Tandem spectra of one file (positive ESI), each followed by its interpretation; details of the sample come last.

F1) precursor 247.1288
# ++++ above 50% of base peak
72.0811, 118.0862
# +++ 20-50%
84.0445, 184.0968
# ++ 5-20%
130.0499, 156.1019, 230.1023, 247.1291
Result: Likely gamma-glutamylvaline, CC(C)C(NC(=O)CCC(N)C(=O)O)C(=O)O (C10H18N2O5, [M+H]+). Confidence 0.71. Observed at 0.5 min.
Candidates for C10H18N2O5 [M+H]+, with the chance of each: 0.71 gamma-glutamylvaline, CC(C)C(NC(=O)CCC(N)C(=O)O)C(=O)O; 0.04 2-amino-5-[[(1S)-1-carboxybutyl]amino]-5-oxopentanoic acid, CCCC(NC(=O)CCC(N)C(=O)O)C(=O)O; 0.25 none of these
Annotated peaks: 72.0811 = C4H10N+ valine immonium; 84.0445 = C4H6NO+ loss of C6H13NO4; 118.0862 = C5H12NO2+ (piece *NC(C(=O)O)C(C)C); 130.0499 = C5H8NO3+ (piece *C(=O)CCC(N)C(=O)O); 156.1019 = C8H14NO2+ loss of C2H5NO3; 184.0968 = C9H14NO3+ loss of CH5NO2; 230.1023 = C10H16NO5+ loss of NH3; 247.1291 = C10H19N2O5+ precursor

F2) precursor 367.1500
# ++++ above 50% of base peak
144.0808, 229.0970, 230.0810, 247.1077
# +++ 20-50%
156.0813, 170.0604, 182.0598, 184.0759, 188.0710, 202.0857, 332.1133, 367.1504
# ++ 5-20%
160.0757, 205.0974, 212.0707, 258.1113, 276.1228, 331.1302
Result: Mass differences fit H2O + NH3 to 332.1133, C6H10O5 to 205.0974. Ranked ion formulas (unconfirmed): C17H23N2O7+ 0.91. If C17H23N2O7+: peaks explained: 332.1133 C17H18NO6+, 331.1302 C17H19N2O5+, 276.1228 C15H18NO4+, 247.1077 C13H15N2O3+, 230.0810 C13H12NO3+, 229.0970 C13H13N2O2+, 205.0974 C11H13N2O2+, 202.0857 C12H12NO2+, 188.0710 C11H10NO2+, 184.0759 C12H10NO+, 182.0598 C12H8NO+, 170.0604 C11H8NO+, 160.0757 C10H10NO+, 156.0813 C11H10N+, 144.0808 C10H10N+. Observed at 0.5 min.

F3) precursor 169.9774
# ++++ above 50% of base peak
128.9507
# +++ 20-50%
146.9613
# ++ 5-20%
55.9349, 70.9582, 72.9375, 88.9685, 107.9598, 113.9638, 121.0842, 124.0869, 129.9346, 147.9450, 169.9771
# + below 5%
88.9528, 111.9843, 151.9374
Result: Reads as inorganic or metal-containing ion. Confidence 0.80. Observed at 0.5 min.

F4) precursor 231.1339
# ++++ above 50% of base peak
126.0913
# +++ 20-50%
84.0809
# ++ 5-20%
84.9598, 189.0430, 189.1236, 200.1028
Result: Likely N,N'-Diacetyl-lysine, CC(=O)NCCCCC(NC(C)=O)C(=O)O (C10H18N2O4, [M+H]+). Likely class: Carboxylic acids and derivatives. Confidence 0.76. Observed at 0.5 min.
Candidates for C10H18N2O4 [M+H]+, with the chance of each: 0.76 N,N'-Diacetyl-lysine, CC(=O)NCCCCC(NC(C)=O)C(=O)O; 0.24 none of these
Annotated peaks: 84.0809 = C5H10N+ loss of C5H9NO4; 126.0913 = C7H12NO+ loss of C3H7NO3; 189.1236 = C8H17N2O3+ loss of C2H2O

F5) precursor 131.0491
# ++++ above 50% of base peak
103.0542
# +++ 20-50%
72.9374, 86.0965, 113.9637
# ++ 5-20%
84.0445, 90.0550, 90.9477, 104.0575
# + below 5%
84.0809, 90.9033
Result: Mass differences fit CO to 103.0542. Small ions: 103.0542 C8H7+. Observed at 0.5 min.

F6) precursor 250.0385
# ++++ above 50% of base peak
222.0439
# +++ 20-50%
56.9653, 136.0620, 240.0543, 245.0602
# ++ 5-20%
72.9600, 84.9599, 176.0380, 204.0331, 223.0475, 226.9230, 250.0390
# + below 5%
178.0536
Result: Mass differences fit CO to 222.0439, CH2O2 to 204.0331, C2H2O3 to 176.0380. Small ions: 136.0620 C5H6N5+. Commonly read as 136.0620 (protonated adenine), though other structures fit. Observed at 0.5 min.

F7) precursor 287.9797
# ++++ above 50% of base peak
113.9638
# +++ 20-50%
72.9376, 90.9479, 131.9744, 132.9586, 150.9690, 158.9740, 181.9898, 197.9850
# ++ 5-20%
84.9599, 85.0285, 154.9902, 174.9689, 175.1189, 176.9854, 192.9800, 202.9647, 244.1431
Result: Reads as inorganic or metal-containing ion. Confidence 0.80. Observed at 0.5 min.

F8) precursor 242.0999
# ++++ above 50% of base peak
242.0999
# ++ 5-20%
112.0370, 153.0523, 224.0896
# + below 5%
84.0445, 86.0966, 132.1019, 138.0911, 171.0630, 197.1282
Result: Likely pantothenic acid, CC(C)(CO)C(O)C(=O)NCCC(=O)O (C9H17NO5, [M+Na]+). Confidence 0.83. Observed at 0.5 min.
Candidates for C9H17NO5 [M+Na]+, with the chance of each: 0.83 pantothenic acid, CC(C)(CO)C(O)C(=O)NCCC(=O)O; 0.17 none of these
Annotated peaks: 84.0445 = C4H6NO+ loss of C5H11NaO4; 86.0966 = C5H12N+ loss of C4H5NaO5; 112.0370 = C3H7NNaO2+ loss of C6H10O3; 132.1019 = C6H14NO2+ loss of C3H3NaO3; 138.0911 = C8H12NO+ loss of CH5NaO4; 153.0523 = C6H10NaO3+ loss of C3H7NO2; 171.0630 = C6H12NaO4+ loss of C3H5NO; 224.0896 = C9H15NNaO4+ loss of H2O; 242.0999 = C9H17NNaO5+ precursor

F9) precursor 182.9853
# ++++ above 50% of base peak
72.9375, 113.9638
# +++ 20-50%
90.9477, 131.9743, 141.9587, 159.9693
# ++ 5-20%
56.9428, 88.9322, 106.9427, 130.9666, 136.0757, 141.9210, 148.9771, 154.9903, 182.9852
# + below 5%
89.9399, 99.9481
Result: Reads as inorganic or metal-containing ion. Confidence 0.80. Observed at 0.5 min.

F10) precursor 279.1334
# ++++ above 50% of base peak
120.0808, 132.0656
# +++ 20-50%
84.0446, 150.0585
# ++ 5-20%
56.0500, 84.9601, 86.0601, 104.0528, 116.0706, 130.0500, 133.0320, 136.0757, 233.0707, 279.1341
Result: [M+H]+ of C14H18N2O4; probably NC(Cc1ccccc1)C(=O)N1CC(O)CC1C(=O)O or a near isomer. Likely class: Carboxylic acids and derivatives. Confidence 0.75. Observed at 0.6 min.
Candidates for C14H18N2O4 [M+H]+, with the chance of each: 0.75 NC(Cc1ccccc1)C(=O)N1CC(O)CC1C(=O)O; 0.25 none of these
Annotated peaks: 56.0500 = C3H6N+; 84.0446 = C4H6NO+ loss of C10H13NO3; 86.0601 = C4H8NO+ loss of C10H11NO3; 116.0706 = C5H10NO2+ loss of C9H9NO2; 120.0808 = C8H10N+ loss of C6H9NO4; 130.0500 = C5H8NO3+ loss of C9H11NO; 132.0656 = C5H10NO3+ loss of C9H9NO; 136.0757 = C8H10NO+ loss of C6H9NO3; 279.1341 = C14H19N2O4+ precursor

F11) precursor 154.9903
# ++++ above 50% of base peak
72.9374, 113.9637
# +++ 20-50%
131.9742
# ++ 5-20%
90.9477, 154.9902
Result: Reads as inorganic or metal-containing ion. Confidence 0.80. Observed at 0.6 min.

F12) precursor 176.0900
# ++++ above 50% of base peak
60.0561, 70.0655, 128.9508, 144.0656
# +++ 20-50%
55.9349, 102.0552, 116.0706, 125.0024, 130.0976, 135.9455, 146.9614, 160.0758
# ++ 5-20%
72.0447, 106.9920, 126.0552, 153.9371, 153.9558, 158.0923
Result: Small ions: 144.0656 C6H10NO3+, 130.0976 C5H12N3O+, 116.0706 C5H10NO2+, 102.0552 C4H8NO2+. Observed at 0.6 min.

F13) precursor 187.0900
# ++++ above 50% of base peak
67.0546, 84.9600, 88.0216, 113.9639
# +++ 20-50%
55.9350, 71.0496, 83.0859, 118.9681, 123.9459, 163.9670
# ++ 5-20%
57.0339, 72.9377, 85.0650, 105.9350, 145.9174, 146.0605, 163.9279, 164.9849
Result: Small ions: 85.0650 C5H9O+, 83.0859 C6H11+, 71.0496 C4H7O+, 67.0546 C5H7+, 57.0339 C3H5O+. Observed at 0.6 min.

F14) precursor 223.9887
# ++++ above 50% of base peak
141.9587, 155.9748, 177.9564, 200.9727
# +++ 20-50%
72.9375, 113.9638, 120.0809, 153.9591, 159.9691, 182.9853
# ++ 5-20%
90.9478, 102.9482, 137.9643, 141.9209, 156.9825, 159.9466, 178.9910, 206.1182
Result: Reads as inorganic or metal-containing ion. Confidence 0.80. Observed at 0.6 min.

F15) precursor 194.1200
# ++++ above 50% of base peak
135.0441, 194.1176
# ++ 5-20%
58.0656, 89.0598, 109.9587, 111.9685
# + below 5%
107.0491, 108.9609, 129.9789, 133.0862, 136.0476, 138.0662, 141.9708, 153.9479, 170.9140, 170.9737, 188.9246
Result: Small ions: 89.0598 C4H9O2+, 58.0656 C3H8N+. Commonly read as 89.0598 (polyethylene glycol unit), though other structures fit. Observed at 0.6 min.

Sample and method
Sample origin: Mus musculus
Mass spectrometer: Q Exactive
Study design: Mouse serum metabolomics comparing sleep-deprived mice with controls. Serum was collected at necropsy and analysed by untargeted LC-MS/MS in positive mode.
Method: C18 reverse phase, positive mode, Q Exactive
Strain: C57BL/6N
Material: serum
Treatment: sleep deprivation
Extract: methanol-water (4:1)
Dataset: ONR Primary - plasma
Repository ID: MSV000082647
